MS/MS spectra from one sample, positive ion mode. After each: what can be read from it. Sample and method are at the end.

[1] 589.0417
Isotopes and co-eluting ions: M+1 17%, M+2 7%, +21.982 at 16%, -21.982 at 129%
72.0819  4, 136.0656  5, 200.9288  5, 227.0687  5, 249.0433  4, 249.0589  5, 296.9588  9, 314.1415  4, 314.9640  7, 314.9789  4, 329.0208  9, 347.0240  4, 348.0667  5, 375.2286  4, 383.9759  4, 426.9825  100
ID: The ion is C15H24N2NaO17P2+. This scan alone may not settle the call. Confidence 0.97. It comes off at 7.6 min.

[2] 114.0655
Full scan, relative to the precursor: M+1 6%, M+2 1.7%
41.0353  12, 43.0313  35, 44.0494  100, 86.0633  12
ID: Best ion formula, uncertain: C4H8N3O+. Possibly formed in the source. Confidence 0.69. It comes off at 7.6 min.
Assigned peaks: 44.0494 = C2H6N+

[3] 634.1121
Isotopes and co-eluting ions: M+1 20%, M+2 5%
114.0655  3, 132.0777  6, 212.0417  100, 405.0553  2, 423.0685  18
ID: No confident match or formula. It comes off at 7.6 min.

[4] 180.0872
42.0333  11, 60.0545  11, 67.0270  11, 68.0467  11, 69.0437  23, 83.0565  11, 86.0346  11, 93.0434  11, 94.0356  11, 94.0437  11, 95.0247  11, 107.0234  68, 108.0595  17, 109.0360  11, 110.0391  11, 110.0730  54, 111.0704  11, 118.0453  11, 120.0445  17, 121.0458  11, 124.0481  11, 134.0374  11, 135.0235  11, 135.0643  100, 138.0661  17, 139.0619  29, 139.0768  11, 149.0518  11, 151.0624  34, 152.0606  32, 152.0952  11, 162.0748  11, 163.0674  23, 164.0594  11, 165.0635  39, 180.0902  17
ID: Best ion formula, uncertain: C7H10N5O+. This scan alone may not settle the call. It comes off at 7.5 min.

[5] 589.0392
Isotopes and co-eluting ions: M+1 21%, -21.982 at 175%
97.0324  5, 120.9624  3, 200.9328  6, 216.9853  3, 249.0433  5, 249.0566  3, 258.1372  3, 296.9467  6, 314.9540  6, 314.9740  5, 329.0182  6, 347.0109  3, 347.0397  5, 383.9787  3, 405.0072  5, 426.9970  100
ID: The ion is C15H24N2NaO17P2+. It comes off at 7.6 min.

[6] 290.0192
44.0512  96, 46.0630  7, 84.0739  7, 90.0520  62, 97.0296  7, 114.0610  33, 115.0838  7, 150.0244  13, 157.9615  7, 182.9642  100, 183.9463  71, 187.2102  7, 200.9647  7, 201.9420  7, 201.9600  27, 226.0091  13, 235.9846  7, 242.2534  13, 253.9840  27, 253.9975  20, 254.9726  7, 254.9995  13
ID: Mass differences fit 2 H2O to 253.9975. Small ions: 97.0296 C5H5O2+. It comes off at 7.6 min.

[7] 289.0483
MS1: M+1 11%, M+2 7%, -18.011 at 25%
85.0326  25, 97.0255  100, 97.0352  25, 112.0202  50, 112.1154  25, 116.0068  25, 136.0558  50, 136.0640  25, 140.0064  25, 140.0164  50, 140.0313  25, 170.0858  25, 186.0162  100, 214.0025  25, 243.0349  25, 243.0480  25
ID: Best ion formula, uncertain: C10H13N2O6S+. This scan alone may not settle the call. It comes off at 7.5 min.

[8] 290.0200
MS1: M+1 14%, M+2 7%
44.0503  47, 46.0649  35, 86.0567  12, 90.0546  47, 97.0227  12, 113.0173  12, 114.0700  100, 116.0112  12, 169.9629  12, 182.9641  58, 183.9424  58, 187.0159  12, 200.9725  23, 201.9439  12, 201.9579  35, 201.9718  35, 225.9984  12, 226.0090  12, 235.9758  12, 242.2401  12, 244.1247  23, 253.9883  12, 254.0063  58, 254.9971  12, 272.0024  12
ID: Small ions: 46.0649 C2H8N+, 44.0503 C2H6N+. It comes off at 7.5 min.

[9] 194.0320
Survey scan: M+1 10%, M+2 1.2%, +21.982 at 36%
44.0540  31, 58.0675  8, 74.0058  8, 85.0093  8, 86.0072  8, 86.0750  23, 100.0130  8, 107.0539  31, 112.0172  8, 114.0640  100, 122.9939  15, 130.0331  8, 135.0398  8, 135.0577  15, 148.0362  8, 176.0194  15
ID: The ion is C6H9KN3O2+. This ion alone may not settle the call. Much of the strong signal is not assigned to this ion. It comes off at 7.6 min.

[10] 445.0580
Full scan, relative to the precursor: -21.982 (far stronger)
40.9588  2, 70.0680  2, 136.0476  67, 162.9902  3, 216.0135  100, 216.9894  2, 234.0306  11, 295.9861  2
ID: Best ion formula, uncertain: C8H20N6NaO10P2+. Confidence 0.84. It comes off at 7.6 min.
Possible structures for C4H10N3O5P [2M+Na]+ (probability): Phosphocreatine, CN(CC(=O)O)C(=N)NP(=O)(O)O (0.30) | other (0.70)

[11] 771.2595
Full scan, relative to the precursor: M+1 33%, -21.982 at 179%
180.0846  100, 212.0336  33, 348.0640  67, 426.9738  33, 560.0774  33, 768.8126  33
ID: Best ion formula, uncertain: C28H48N2NaO21+. This ion alone may not settle the call. Confidence 0.73. It comes off at 7.6 min.
Assigned peaks: 426.9738 = C8H8N2NaO17+ | 560.0774 = C17H22NO20+

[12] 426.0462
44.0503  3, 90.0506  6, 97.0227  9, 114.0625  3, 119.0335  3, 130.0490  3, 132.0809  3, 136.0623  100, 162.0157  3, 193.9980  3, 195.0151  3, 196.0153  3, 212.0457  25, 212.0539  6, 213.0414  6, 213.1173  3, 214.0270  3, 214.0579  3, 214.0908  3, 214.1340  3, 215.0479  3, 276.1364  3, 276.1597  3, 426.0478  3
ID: Ion C11H17N5O9PS+, likely [M+H]+ of C11H16N5O9PS; structure open. This scan alone may not settle the call. Confidence 0.80. It comes off at 7.5 min.
Possible structures for C11H16N5O9PS [M+H]+ (probability): CS(=O)(=O)OP(=O)(O)OCC1OC(n2cnc3c(N)ncnc32)C(O)C1O (in silico) (0.14) | Nc1ncnc2c1ncn2C1OC(COP(=O)(O)CS(=O)(=O)O)C(O)C1O (0.03) | other (0.83)

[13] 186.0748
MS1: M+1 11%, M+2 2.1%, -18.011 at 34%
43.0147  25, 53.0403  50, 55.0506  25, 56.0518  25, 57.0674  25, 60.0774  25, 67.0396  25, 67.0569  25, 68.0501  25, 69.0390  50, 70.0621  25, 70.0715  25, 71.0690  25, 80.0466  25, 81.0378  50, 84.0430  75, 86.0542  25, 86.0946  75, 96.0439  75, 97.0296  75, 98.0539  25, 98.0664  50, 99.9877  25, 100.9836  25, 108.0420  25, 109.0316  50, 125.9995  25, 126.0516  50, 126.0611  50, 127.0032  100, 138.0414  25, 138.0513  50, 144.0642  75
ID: Best ion formula, uncertain: C8H12NO4+. Much of the strong signal is not assigned to this ion. It comes off at 7.6 min.

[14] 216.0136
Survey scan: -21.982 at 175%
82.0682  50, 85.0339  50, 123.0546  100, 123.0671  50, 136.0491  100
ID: The ion is C4H8N3NaO4P+. This ion alone may not settle the call. Much of the strong signal is not assigned to this ion. It comes off at 7.5 min.

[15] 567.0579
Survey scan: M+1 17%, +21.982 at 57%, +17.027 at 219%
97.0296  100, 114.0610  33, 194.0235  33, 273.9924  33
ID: [M+H]+ of C15H24N2O17P2; a weak lead is Uridine diphosphate glucose, O=c1nc(O)ccn1C1OC(COP(=O)(O)OP(=O)(O)OC2OC(CO)C(O)C(O)C2O)C(O)C1O or something close to it. This scan alone may not settle the call. Confidence 0.53. It comes off at 7.6 min.
Assigned peaks: 97.0296 = C5H5O2+
Possible structures for C15H24N2O17P2 [M+H]+ (probability): Uridine diphosphate glucose, O=c1nc(O)ccn1C1OC(COP(=O)(O)OP(=O)(O)OC2OC(CO)C(O)C(O)C2O)C(O)C1O (0.53) | O=c1ccn(C2OC(COP(=O)(O)OP(=O)(O)OC3OC(C(O)CO)C(O)C3O)C(O)C2O)c(=O)[nH]1 (0.08) | O=c1ccn(C2OC(COP(=O)(O)OP(=O)(O)OCC3(O)OC(CO)C(O)C3O)C(O)C2O)c(=O)[nH]1 (0.04) | O=c1ccn(C2OC(COP(=O)(OC3OC(CO)C(O)C(O)C3O)OP(=O)(O)O)C(O)C2O)c(=O)[nH]1 (0.03) | O=c1ccn(C2OC(COP(=O)(O)OP(=O)(O)OC3C(O)C(O)C(O)C(O)C3O)C(O)C2O)c(=O)[nH]1 (0.03) | other (0.29)

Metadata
Organism or sample type: Homo sapiens
Instrument: ABI Sciex 6600 TripleTOF
Material: Cultured cells
Strain: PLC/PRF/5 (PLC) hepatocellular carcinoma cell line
Genotype: wild type
Run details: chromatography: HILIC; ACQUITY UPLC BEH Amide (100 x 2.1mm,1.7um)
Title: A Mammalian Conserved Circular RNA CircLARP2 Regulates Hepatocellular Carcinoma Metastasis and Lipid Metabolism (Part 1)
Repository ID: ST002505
